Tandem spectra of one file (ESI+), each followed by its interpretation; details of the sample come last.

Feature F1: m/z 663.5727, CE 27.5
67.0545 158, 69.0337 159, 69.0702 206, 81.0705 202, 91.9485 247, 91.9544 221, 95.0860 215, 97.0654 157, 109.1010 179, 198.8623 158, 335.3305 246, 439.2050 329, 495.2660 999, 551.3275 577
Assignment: Ion formula probably C41H76NO5+. The selected precursor is its M+1 isotope peak. Eluted at 14.2 min.

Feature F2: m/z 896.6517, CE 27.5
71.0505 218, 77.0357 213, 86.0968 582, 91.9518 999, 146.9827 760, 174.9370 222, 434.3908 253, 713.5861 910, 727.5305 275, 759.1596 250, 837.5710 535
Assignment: Ion formula probably C52H92NNaO7P+. Likely class: Glycerophospholipids. A better scan would help confirm this. (p = 0.89). Eluted at 14.0 min.
Peak formulas, by exact mass: 71.0505 = C4H7O+; 86.0968 = C5H12N+; 146.9827 = C2H5NaO4P+

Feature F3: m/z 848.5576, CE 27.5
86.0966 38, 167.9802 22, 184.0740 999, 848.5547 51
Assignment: Likely the lipid PC 38:4 (C46H84NO8P, [M+K]+). This ion alone may not settle the call. (p = 0.82) The spectrum may be mixed. Eluted at 14.2 min.

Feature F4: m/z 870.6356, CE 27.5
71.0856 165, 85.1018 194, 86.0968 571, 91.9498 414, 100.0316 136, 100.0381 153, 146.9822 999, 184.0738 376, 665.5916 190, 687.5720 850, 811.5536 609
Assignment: Likely the lipid PC O-42:6 (C50H90NO7P, [M+Na]+). This ion alone may not settle the call. (p = 0.74). Eluted at 14.1 min.
Peak formulas, by exact mass: 71.0856 = C5H11+; 85.1018 = C6H13+; 86.0968 = C5H12N+; 100.0381 = C2H7NNaO2+; 146.9822 = C2H5NaO4P+

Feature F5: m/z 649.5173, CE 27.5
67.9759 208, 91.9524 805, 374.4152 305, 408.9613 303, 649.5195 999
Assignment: Reads as inorganic or metal-containing ion. (p = 0.65). Eluted at 13.9 min.

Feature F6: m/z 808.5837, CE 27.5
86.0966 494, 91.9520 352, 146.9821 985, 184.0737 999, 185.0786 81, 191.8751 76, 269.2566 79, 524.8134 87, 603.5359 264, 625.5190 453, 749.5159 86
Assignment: Ion formula probably C44H84NNaO8P+. Likely class: Glycerophospholipids. (p = 0.77). Eluted at 13.9 min.
Peak formulas, by exact mass: 86.0966 = C5H12N+; 146.9821 = C2H5NaO4P+; 749.5159 = C41H75NaO8P+ (C3H9N lost)

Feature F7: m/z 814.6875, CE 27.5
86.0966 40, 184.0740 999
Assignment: [M+H]+ of SM 42:2;O2, C47H93N2O6P. The selected precursor is its M+1 isotope peak. (p = 0.93) The spectrum may be mixed. Eluted at 14.0 min.

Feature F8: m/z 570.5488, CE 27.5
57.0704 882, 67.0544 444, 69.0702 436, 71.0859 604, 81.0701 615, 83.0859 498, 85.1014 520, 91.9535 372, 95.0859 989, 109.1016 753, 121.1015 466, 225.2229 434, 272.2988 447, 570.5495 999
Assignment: Fragments with one fitting formula: 121.1015 C9H13+, 109.1016 C8H13+, 95.0859 C7H11+, 85.1014 C6H13+, 83.0859 C6H11+, 81.0701 C6H9+, 71.0859 C5H11+, 69.0702 C5H9+, 67.0544 C5H7+, 57.0704 C4H9+. Candidate ion formulas, none certain: C35H72NO4+, score 0.13. Eluted at 14.1 min.

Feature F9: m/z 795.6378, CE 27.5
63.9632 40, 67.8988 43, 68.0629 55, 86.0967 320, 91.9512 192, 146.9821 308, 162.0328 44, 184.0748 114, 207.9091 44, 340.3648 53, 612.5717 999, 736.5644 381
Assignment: Likely the lipid SM 39:1;O2 (C44H89N2O6P, [M+Na]+). (p = 0.81). Eluted at 14.0 min.
Peak formulas, by exact mass: 86.0967 = C5H12N+; 146.9821 = C2H5NaO4P+; 736.5644 = C41H80NNaO6P+ (C3H9N lost)

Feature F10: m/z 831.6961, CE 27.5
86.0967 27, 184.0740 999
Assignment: Ion formula probably C47H96N2O7P+. A better scan would help confirm this. (p = 0.79). Eluted at 13.8 min.
Peak formulas, by exact mass: 184.0740 = C5H15NO4P+

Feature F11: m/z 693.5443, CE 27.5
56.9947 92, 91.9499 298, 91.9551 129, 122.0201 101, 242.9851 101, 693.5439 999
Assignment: Reads as inorganic or metal-containing ion. (p = 0.65). Eluted at 14.0 min.

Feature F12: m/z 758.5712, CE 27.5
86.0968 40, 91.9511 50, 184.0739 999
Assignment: Likely formula C42H80NO8P ([M+H]+, ion C42H81NO8P+). Likely class: Glycerophospholipids. (p = 0.74). Eluted at 14.0 min.
Peak formulas, by exact mass: 86.0968 = C5H12N+; 184.0739 = C5H15NO4P+

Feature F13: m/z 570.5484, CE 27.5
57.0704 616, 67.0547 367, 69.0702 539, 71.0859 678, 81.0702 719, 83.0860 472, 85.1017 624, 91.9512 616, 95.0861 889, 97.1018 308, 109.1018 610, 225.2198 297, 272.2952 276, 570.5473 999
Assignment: Fragments with one fitting formula: 109.1018 C8H13+, 97.1018 C7H13+, 95.0861 C7H11+, 85.1017 C6H13+, 83.0860 C6H11+, 81.0702 C6H9+, 71.0859 C5H11+, 69.0702 C5H9+, 67.0547 C5H7+, 57.0704 C4H9+. Candidate ion formulas, none certain: C35H72NO4+, score 0.30. Eluted at 13.7 min.

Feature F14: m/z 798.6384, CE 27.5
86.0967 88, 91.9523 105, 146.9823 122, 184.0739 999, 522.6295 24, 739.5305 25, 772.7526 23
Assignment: Likely formula C46H88NO7P ([M+H]+, ion C46H89NO7P+). (p = 0.72). Eluted at 13.9 min.
Peak formulas, by exact mass: 86.0967 = C5H12N+; 184.0739 = C5H15NO4P+

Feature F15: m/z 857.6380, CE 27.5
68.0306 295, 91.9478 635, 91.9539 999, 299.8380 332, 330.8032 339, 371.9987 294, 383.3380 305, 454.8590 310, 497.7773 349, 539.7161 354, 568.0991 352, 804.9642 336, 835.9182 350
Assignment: Ion formula probably C52H90O7P+. This ion alone may not settle the call. Much of the strong signal is not assigned to this ion. Eluted at 14.2 min.

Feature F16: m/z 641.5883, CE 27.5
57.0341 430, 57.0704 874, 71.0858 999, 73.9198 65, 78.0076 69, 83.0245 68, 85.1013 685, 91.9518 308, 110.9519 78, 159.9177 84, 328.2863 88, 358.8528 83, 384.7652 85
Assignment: Candidate ion formulas, none certain: C43H77O3+, score 0.54. If right, neutral C43H76O3, [M+H]+. Under C43H77O3+: assigned ions: 85.1013 C6H13+, 71.0858 C5H11+, 57.0704 C4H9+, 57.0341 C3H5O+. Eluted at 14.2 min.

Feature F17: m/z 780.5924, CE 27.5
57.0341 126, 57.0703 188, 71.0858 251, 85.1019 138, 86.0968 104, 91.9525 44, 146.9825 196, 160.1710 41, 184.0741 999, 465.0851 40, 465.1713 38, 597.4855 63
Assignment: Likely formula C45H82NO7P ([M+H]+, ion C45H83NO7P+). Likely class: Glycerophospholipids. A better scan would help confirm this. (p = 0.78) The spectrum may be mixed. Eluted at 13.8 min.
Peak formulas, by exact mass: 57.0341 = C3H5O+; 57.0703 = C4H9+; 71.0858 = C5H11+; 85.1019 = C6H13+; 86.0968 = C5H12N+; 160.1710 = C9H22NO+; 184.0741 = C5H15NO4P+

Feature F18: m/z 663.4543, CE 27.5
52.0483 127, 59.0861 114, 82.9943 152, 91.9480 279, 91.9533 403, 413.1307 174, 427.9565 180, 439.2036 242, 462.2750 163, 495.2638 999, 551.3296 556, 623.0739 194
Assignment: Composition C42H64O4P+; not identified further. A better scan would help confirm this. Eluted at 13.9 min.

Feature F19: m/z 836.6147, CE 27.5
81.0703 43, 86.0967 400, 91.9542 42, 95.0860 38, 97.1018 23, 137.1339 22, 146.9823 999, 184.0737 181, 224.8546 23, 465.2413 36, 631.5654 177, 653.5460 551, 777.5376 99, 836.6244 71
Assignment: Ion formula probably C46H88NNaO8P+. Likely class: Glycerophospholipids. (p = 0.88). Eluted at 13.9 min.
Peak formulas, by exact mass: 81.0703 = C6H9+; 86.0967 = C5H12N+; 146.9823 = C2H5NaO4P+; 777.5376 = C43H79NaO8P+ (C3H9N lost); 836.6244 = C46H88NNaO8P+ precursor

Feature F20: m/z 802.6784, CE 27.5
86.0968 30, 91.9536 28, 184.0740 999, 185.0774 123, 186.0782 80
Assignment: Tentatively the lipid SM 40:2;O2 (C45H89N2O6P, [M+NH4]+). This ion alone may not settle the call. (p = 0.57) The spectrum may be mixed. Eluted at 13.9 min.
Peak formulas, by exact mass: 184.0740 = C5H15NO4P+

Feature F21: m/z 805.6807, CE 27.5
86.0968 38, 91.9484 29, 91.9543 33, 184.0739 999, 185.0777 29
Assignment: Likely formula C45H93N2O7P ([M+H]+, ion C45H94N2O7P+). (p = 0.84). Eluted at 14.0 min.
Peak formulas, by exact mass: 184.0739 = C5H15NO4P+

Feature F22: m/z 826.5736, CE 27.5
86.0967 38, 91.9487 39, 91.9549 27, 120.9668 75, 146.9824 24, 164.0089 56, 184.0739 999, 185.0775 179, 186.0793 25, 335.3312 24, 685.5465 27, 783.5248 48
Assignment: Likely the lipid PC 36:1 (C44H86NO8P, [M+K]+). This ion alone may not settle the call. (p = 0.83) The spectrum may be mixed. Eluted at 14.1 min.

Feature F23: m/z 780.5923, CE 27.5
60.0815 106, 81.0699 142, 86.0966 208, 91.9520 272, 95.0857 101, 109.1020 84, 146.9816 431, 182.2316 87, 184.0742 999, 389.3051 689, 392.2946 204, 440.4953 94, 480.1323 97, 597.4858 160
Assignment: Likely formula C45H82NO7P ([M+H]+, ion C45H83NO7P+). Likely class: Glycerophospholipids. (p = 0.90). Eluted at 14.2 min.
Peak formulas, by exact mass: 60.0815 = C3H10N+; 81.0699 = C6H9+; 86.0966 = C5H12N+; 95.0857 = C7H11+; 109.1020 = C8H13+; 184.0742 = C5H15NO4P+; 389.3051 = C25H41O3+

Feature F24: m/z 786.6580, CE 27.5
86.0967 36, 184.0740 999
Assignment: Likely the lipid SM 40:2;O2 (C45H89N2O6P, [M+H]+). The selected precursor is its M+1 isotope peak. (p = 0.85) The spectrum may be mixed. Eluted at 13.8 min.

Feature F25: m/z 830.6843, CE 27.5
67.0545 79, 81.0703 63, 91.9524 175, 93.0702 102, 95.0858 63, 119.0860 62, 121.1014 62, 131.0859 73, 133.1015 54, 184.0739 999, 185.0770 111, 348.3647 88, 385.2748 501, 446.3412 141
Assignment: Fragments with one fitting formula: 133.1015 C10H13+, 131.0859 C10H11+, 121.1014 C9H13+, 119.0860 C9H11+, 95.0858 C7H11+, 93.0702 C7H9+, 81.0703 C6H9+, 67.0545 C5H7+. The spectrum may be mixed. Eluted at 14.0 min.

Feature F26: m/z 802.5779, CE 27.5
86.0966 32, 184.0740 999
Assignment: Ion formula probably C45H82NNaO7P+. This ion alone may not settle the call. (p = 0.65) The spectrum may be mixed. Eluted at 14.0 min.

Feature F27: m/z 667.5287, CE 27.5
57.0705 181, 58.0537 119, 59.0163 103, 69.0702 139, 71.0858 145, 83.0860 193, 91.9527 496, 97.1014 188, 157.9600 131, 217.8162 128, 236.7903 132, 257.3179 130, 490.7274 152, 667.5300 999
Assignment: Ion formula probably C41H72NaO5+. This ion alone may not settle the call. Eluted at 14.0 min.

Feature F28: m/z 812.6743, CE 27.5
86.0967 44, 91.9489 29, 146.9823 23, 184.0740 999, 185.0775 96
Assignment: Likely the lipid SM 42:3;O2 (C47H91N2O6P, [M+H]+). The selected precursor is its M+1 isotope peak. (p = 0.87). Eluted at 13.8 min.

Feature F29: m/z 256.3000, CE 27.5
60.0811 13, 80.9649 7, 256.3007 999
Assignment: Likely Trimethyltetradecylammonium, CCCCCCCCCCCCCC[N+](C)(C)C or a close isomer (C17H38N, [M]+). Likely class: Organonitrogen compounds. A better scan would help confirm this. (p = 0.86). Eluted at 13.8 min.
Candidates for C17H38N [M]+, with the chance of each: Trimethyltetradecylammonium, CCCCCCCCCCCCCC[N+](C)(C)C (86%); other (14%)
Peak formulas, by exact mass: 60.0811 = C3H10N+; 256.3007 = C17H38N+ precursor

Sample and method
Source: Mus musculus
MS platform: Thermo Q Exactive Orbitrap
Study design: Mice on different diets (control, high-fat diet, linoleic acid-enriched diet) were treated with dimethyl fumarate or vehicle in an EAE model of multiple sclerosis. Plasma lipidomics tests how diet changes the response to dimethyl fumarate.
Material: blood plasma
Medium: control diet
Treatment: dimethyl fumarate
Sample: diet: ctrl; sample source: Plasma
Data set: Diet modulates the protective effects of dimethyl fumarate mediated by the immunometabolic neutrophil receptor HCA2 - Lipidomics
